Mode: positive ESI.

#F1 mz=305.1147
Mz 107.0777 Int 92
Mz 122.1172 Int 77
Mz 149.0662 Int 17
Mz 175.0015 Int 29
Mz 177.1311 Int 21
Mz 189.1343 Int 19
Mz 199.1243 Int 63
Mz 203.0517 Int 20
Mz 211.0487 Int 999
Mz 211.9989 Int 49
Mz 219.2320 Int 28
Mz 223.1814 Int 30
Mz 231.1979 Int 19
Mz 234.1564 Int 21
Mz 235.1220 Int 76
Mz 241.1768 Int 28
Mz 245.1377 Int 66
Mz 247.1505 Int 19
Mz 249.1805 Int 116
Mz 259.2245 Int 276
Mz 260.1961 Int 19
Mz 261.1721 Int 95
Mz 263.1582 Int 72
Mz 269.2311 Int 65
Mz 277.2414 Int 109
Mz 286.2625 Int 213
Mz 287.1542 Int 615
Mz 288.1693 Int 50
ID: Ion formula C20H17O3+; adduct and structure open. This scan alone may not settle the call. Much of the strong signal is not assigned to this ion. Observed at 557 s.

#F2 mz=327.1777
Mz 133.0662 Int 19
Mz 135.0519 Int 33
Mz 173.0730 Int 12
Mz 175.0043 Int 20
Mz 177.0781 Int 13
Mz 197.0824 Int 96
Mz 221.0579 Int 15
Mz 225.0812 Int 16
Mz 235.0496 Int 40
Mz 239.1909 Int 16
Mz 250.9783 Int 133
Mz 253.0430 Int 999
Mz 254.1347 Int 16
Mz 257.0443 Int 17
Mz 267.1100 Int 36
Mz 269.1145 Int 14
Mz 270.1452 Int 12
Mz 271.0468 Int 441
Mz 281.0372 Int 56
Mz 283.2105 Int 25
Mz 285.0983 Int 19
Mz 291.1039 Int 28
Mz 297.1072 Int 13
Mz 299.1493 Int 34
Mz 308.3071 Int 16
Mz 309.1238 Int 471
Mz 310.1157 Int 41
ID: Tentative composition C17H27O6+. This scan alone may not settle the call. Much of the strong signal is not assigned to this ion. Observed at 550 s.

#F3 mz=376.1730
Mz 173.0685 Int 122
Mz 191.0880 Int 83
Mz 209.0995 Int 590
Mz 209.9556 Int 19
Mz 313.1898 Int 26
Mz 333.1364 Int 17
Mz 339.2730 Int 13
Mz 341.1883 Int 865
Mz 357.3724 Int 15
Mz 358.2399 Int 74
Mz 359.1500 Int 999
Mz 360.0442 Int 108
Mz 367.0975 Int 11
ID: Tentative composition C20H26NO6+. This scan alone may not settle the call. Observed at 508 s.

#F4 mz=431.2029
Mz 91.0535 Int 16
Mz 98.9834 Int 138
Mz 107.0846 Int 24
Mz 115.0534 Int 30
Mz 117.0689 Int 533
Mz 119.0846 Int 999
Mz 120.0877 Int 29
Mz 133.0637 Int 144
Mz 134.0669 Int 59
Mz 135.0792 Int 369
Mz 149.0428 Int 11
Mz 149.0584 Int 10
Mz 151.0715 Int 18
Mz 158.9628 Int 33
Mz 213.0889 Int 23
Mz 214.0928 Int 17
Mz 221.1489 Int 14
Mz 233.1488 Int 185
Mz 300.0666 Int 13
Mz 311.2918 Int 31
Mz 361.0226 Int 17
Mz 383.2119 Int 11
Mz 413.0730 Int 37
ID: Tentative composition C24H31O7+. Confidence 0.63. Observed at 532 s.

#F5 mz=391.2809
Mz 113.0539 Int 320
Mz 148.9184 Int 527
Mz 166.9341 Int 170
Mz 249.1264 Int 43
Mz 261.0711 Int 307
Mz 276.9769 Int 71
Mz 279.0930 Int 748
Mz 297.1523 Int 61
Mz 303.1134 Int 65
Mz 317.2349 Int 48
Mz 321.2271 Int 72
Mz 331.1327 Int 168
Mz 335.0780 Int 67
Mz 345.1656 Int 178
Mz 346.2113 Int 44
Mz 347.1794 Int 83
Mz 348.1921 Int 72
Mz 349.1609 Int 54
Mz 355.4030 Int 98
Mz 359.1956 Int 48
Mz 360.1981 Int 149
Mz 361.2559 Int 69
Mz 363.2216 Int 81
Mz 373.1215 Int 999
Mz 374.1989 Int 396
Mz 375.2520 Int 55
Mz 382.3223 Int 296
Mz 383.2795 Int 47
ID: Tentative composition C24H39O4+. Much of the strong signal is not assigned to this ion. Observed at 491 s.

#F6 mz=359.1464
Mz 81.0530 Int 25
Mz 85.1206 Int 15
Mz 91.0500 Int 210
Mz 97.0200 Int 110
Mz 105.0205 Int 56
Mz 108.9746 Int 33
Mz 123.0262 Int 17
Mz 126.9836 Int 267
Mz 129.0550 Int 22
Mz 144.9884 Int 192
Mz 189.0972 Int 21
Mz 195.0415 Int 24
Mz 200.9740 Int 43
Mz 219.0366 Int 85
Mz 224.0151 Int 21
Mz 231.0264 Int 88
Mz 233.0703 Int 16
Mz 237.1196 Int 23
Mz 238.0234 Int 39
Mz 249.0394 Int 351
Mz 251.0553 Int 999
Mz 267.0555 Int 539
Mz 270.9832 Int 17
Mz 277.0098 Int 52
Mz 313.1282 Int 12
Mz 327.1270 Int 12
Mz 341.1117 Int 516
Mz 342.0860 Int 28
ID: Tentative composition C20H23O6+. This ion alone may not settle the call. Much of the strong signal is not assigned to this ion. Observed at 505 s.

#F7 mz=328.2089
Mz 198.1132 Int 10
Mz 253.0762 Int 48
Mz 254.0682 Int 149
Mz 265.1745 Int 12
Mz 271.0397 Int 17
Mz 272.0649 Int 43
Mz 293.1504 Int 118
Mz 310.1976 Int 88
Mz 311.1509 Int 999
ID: Tentative composition C17H30NO5+. This scan alone may not settle the call. Much of the strong signal is not assigned to this ion. Observed at 543 s.

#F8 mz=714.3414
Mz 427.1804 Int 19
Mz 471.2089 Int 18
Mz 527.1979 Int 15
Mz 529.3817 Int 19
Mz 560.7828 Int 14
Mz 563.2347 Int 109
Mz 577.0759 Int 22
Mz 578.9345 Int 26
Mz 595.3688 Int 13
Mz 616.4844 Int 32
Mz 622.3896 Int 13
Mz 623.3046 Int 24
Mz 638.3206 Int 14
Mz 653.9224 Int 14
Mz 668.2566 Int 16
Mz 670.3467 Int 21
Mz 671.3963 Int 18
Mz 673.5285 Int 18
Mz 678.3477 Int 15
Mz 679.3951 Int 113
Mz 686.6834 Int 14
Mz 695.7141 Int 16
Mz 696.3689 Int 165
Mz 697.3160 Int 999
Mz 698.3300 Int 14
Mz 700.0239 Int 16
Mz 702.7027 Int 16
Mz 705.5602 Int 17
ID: Precursor loses NH3 to 697.3160. Observed at 527 s.

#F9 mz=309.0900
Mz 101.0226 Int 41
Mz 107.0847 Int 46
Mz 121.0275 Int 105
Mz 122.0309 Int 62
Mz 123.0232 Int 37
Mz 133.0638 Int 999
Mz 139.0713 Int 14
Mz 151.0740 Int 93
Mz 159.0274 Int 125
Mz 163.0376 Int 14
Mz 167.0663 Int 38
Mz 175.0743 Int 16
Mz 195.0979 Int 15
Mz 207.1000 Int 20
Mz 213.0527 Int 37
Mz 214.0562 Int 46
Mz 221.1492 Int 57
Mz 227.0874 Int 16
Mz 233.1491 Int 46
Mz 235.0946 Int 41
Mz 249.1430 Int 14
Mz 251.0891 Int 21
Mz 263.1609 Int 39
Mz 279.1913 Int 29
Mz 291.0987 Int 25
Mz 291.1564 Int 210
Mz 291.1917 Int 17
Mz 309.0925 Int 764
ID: Low-mass fragments fit 159.0274 C6H7O5+. Tentative formulas, best first: C10H17N2O9+ (53% of fragment height). Observed at 522 s.

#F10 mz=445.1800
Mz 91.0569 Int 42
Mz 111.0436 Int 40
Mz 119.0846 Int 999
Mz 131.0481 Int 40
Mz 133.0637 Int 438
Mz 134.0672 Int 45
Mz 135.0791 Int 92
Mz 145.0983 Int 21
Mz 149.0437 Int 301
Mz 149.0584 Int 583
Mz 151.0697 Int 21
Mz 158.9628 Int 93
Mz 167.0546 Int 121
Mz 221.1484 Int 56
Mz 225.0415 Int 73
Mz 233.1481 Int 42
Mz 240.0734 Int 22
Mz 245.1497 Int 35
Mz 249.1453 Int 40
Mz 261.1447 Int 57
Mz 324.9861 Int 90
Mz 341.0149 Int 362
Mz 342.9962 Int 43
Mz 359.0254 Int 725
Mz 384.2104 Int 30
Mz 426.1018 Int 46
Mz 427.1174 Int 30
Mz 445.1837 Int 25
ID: Low-mass fragments fit 149.0437 C5H9O5+, 135.0791 C9H11O+, 119.0846 C9H11+. Observed at 487 s.

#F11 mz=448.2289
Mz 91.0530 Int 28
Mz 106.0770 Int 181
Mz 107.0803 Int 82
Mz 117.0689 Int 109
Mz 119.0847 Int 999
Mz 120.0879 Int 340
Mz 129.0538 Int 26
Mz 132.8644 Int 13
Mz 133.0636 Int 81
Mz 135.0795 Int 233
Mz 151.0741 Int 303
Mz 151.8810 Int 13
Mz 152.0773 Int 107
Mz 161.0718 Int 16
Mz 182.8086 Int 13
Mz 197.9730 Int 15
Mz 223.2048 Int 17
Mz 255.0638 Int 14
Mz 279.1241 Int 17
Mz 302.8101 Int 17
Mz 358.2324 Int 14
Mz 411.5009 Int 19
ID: Low-mass fragments fit 135.0795 C9H11O+, 119.0847 C9H11+, 117.0689 C9H9+. Observed at 511 s.

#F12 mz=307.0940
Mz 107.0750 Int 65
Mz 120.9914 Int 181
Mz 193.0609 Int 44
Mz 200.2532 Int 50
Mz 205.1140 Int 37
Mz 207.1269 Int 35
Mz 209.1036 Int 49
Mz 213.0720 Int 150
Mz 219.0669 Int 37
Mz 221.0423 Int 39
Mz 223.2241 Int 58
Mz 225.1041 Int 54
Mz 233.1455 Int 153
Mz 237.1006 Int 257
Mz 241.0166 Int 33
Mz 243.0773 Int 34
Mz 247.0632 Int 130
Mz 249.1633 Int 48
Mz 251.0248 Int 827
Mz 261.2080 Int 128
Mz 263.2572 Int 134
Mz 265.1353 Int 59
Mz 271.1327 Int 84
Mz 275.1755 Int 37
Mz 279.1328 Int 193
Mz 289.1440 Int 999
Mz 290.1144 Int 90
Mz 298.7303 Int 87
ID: Ion formula C19H15O4+; adduct and structure open. This scan alone may not settle the call. Much of the strong signal is not assigned to this ion. Observed at 517 s.

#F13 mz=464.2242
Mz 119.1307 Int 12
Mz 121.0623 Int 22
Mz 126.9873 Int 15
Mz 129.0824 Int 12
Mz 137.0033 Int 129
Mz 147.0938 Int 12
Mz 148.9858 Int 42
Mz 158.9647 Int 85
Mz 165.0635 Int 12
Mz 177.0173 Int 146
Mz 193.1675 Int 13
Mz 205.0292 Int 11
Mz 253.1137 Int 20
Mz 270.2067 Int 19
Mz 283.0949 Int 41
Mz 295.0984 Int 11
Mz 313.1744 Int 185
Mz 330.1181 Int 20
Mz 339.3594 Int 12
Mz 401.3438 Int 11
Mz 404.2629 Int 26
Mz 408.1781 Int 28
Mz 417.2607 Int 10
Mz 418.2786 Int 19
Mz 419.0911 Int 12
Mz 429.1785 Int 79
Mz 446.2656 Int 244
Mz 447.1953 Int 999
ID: Tentative composition C24H34NO8+. Observed at 514 s.

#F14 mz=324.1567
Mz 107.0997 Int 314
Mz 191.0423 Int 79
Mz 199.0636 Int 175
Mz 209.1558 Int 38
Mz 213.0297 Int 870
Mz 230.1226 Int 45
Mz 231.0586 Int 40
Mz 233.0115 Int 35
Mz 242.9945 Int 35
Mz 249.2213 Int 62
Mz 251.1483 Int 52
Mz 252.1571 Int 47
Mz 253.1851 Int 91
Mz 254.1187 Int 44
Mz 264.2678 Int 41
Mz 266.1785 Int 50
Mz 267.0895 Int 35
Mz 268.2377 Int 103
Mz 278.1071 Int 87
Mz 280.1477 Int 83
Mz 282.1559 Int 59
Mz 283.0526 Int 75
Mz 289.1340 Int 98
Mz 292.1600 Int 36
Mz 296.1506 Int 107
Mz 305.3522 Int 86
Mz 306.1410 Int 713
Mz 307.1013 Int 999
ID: Tentative composition C20H22NO3+. This scan alone may not settle the call. Much of the strong signal is not assigned to this ion. Observed at 498 s.

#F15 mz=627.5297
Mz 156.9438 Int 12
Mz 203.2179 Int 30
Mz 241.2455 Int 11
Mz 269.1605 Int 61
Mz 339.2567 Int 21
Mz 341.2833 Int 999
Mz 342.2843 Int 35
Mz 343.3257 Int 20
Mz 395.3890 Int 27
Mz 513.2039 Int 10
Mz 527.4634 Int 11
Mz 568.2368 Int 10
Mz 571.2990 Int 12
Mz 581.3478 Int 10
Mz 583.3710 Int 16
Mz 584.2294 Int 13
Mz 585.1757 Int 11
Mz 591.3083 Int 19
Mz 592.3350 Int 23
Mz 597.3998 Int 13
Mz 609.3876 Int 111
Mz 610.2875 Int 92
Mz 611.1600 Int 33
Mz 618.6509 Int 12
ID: Tentative composition C41H71O4+. This scan alone may not settle the call. Observed at 524 s.

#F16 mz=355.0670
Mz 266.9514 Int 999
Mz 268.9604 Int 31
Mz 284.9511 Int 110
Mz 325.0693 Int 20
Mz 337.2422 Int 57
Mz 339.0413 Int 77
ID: Reads as inorganic or metal-containing ion. Confidence 0.80. Observed at 476 s.

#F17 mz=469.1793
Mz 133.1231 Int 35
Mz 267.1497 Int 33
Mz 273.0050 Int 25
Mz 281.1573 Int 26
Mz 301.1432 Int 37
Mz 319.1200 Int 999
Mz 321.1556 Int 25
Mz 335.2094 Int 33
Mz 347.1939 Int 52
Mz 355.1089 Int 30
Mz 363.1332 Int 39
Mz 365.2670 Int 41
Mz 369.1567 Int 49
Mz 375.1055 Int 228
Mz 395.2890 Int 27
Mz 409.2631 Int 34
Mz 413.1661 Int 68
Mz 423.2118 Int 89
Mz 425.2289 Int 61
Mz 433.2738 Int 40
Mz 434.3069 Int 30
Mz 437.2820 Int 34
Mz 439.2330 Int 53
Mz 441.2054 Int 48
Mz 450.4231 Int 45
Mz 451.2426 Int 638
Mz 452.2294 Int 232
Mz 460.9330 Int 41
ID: Tentative composition C24H30NaO8+. Observed at 551 s.

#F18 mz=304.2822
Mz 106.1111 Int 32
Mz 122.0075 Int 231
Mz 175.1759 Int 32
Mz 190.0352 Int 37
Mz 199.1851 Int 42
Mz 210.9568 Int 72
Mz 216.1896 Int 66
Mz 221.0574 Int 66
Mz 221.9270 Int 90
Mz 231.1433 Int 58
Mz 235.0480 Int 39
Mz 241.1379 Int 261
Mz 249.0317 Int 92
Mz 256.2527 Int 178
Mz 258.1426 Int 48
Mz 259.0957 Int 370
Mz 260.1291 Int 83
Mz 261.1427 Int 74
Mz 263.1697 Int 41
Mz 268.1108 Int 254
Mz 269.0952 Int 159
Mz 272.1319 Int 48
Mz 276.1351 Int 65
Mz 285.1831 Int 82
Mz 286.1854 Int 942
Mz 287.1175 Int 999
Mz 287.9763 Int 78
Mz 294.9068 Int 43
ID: Ion formula C17H38NO3+; adduct and structure open. This scan alone may not settle the call. Much of the strong signal is not assigned to this ion. Observed at 501 s.

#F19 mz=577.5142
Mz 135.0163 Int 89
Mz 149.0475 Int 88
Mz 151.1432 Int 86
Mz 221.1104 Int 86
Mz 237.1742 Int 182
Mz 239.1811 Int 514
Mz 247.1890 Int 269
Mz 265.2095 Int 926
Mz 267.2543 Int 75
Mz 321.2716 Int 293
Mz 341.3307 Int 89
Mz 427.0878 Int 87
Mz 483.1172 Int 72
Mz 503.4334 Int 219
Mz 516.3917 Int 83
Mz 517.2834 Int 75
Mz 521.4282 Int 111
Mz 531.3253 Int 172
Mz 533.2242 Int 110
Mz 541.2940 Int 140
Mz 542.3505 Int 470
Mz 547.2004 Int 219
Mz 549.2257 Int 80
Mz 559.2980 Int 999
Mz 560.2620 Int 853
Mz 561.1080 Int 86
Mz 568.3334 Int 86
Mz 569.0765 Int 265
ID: Tentative composition C37H69O4+. Observed at 563 s.

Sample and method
Organism or sample type: Homo sapiens
MS platform: LTQ Orbitrap Velos
Preparation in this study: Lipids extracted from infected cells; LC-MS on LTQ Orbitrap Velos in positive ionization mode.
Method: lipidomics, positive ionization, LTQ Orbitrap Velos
Material: cells
Time: 36 h post-infection
Treatment: icSARS-CoV delta ORF6 mutant infection
Strain: 2B4
Dose: MOI 5
Data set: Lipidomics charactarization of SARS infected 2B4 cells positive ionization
